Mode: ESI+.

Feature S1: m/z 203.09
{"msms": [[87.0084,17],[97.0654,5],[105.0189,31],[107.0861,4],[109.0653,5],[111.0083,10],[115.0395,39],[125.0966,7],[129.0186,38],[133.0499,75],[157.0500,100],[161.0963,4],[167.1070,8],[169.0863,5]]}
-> Small ions: 157.0500 C7H9O4+, 133.0499 C5H9O4+, 129.0186 C5H5O4+, 125.0966 C8H13O+, 115.0395 C5H7O3+. It comes off at 2710 s.

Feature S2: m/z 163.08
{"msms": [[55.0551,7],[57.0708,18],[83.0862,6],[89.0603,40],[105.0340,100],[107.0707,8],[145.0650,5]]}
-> Small ions: 89.0603 C4H9O2+. It comes off at 2710 s.

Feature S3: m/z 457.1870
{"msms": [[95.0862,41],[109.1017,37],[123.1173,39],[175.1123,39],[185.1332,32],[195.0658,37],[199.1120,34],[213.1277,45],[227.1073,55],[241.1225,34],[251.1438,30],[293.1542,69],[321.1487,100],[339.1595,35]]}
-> Small ions: 123.1173 C9H15+, 109.1017 C8H13+, 95.0862 C7H11+. It comes off at 2730 s.

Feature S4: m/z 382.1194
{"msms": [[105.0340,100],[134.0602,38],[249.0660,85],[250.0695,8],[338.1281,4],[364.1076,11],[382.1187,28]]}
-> No confident match or formula. It comes off at 2726 s.

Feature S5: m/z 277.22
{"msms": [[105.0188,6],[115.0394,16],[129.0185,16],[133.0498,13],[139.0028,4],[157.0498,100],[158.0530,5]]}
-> No confident match or formula. It comes off at 2721 s.

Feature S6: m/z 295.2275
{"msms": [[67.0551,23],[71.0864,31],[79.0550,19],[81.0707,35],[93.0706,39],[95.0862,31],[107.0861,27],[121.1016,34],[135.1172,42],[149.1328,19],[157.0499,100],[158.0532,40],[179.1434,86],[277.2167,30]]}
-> Small ions: 149.1328 C11H17+, 135.1172 C10H15+, 121.1016 C9H13+, 107.0861 C8H11+, 95.0862 C7H11+. It comes off at 2721 s.

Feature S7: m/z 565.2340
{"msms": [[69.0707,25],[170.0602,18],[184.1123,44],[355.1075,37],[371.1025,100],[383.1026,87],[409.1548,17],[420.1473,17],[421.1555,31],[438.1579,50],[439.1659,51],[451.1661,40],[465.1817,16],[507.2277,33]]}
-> Unassigned. It comes off at 2727 s.

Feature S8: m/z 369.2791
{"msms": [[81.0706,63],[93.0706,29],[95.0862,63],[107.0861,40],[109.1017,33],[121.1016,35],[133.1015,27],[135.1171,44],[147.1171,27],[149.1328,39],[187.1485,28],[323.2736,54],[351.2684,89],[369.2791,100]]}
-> Small ions: 149.1328 C11H17+, 147.1171 C11H15+, 135.1171 C10H15+, 133.1015 C10H13+, 121.1016 C9H13+, 109.1017 C8H13+, 107.0861 C8H11+, 95.0862 C7H11+, 93.0706 C7H9+. It comes off at 2727 s.

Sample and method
Source: Aspergillus terreus
MS platform: Q Exactive
Dataset: FAC-MS A terreus
